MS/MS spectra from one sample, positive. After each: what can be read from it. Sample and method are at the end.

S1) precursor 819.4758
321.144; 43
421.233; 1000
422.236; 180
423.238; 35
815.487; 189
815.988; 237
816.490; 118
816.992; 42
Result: Tentative composition C36H78NaO14P2+. Retention 276 s.

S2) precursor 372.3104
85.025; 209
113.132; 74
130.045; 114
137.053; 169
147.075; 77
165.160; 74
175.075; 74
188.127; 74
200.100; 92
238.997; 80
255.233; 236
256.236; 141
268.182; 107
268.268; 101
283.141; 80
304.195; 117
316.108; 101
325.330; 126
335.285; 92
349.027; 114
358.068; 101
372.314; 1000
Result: By mass alone: 147.075 C5H11N2O3+, 113.132 C8H17+. No confident formula. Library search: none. Retention 266 s.

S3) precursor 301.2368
85.093; 134
97.062; 146
107.092; 90
109.094; 112
111.081; 130 = C7H11O+
113.090; 93
121.100; 432 = C9H13+
125.142; 134
135.114; 273
149.126; 99
171.130; 90
191.180; 1000 = C14H23+
192.178; 124
209.190; 600 = C14H25O+ loss of C3H8O3
210.167; 99
210.192; 115
212.144; 112
227.198; 161 = C14H27O2+ loss of C3H6O2
245.152; 106
282.281; 180
283.226; 357 = C17H31O3+ loss of H2O
299.697; 96
Result: A weak lead: MG 14:1, C17H32O4, [M+H]+. Retention 271 s.

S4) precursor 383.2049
261.109; 14
267.120; 18 = C12H20NaO5+
281.135; 13
327.140; 33 = C14H24NaO7+ loss of C4H8
381.135; 14
383.205; 1000 = precursor
Result: [M+Na]+ of C18H32O7, probably Tributyl citrate, CCCCOC(=O)CC(O)(CC(=O)OCCCC)C(=O)OCCCC. Retention 282 s.
Ranked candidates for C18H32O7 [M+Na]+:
  71% Tributyl citrate, CCCCOC(=O)CC(O)(CC(=O)OCCCC)C(=O)OCCCC
  7% tris(2-methylpropyl) 2-hydroxypropane-1,2,3-tricarboxylate, CC(C)COC(=O)CC(O)(CC(=O)OCC(C)C)C(=O)OCC(C)C
  22% none of these

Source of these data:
Organism: Homo sapiens
Instrument: maXis
Sample: clinical group: healthy; material: skin
Study: DrugMetabolism
Accession: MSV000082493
